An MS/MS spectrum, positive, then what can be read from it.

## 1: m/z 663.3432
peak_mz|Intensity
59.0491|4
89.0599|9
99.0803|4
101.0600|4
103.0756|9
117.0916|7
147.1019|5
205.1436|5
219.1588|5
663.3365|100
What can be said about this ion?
By mass alone: 147.1019 C7H15O3+, 117.0916 C6H13O2+, 103.0756 C5H11O2+, 101.0600 C5H9O2+, 99.0803 C6H11O+, 89.0599 C4H9O2+, 59.0491 C3H7O+. Observed at 46.4 min.

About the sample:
Acquired on: maXis
Preparation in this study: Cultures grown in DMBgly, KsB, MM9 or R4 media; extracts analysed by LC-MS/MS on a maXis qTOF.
Run type: medium control
Medium: MM9
Study: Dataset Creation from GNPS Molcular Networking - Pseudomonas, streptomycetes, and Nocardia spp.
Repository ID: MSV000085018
